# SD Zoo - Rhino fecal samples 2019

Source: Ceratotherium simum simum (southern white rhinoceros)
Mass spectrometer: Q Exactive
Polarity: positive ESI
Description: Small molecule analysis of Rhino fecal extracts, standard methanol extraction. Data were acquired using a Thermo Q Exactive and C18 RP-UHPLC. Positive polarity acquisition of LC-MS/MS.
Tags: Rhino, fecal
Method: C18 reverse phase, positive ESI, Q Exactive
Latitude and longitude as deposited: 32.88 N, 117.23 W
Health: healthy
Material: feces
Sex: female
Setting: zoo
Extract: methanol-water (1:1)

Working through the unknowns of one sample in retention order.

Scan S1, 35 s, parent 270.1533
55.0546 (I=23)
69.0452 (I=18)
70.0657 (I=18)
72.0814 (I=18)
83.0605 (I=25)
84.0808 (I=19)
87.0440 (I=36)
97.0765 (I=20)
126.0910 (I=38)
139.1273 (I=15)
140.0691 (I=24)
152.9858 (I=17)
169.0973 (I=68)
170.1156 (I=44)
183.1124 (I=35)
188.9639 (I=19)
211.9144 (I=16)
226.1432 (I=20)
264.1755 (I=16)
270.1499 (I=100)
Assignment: By mass alone: 126.0910 C7H12NO+, 97.0765 C5H9N2+, 87.0440 C4H7O2+, 84.0808 C5H10N+, 83.0605 C4H7N2+, 69.0452 C3H5N2+, 55.0546 C4H7+. Possible markers: 84.0808 (lysine or pipecolate immonium).

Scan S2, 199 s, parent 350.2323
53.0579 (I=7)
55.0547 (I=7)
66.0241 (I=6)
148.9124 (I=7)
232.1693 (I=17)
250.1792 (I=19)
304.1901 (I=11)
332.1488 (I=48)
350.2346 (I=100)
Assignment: Ion formula C20H32NO4+; adduct and structure open. This scan alone may not settle the call.

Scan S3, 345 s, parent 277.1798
67.0546 (I=7) C5H7+
79.0544 (I=7) C6H7+
81.0701 (I=21) C6H9+
93.0701 (I=12) C7H9+
95.0853 (I=7) C7H11+
107.0855 (I=13) C8H11+
111.0440 (I=23) C6H7O2+
121.1009 (I=16) C9H13+
133.1014 (I=9) C10H13+
135.0806 (I=6) C9H11O+
135.1163 (I=9) C10H15+
137.0598 (I=100) C8H9O2+
147.1171 (I=11) C11H15+
149.1328 (I=7) C11H17+
163.1122 (I=8) C11H15O+
175.1112 (I=7) C12H15O+
212.9447 (I=9)
230.9571 (I=7)
277.1793 (I=12) C17H25O3+ precursor
Assignment: Ion formula C17H25O3+; adduct and structure open. This scan alone may not settle the call.

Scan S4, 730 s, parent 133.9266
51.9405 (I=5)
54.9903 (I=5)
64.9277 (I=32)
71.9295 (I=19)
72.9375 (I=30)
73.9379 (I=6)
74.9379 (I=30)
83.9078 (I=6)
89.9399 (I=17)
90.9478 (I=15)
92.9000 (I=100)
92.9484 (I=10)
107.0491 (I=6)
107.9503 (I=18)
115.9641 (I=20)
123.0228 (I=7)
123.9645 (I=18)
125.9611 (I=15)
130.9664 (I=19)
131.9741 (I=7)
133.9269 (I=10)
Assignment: Likely inorganic or metal-containing ion.
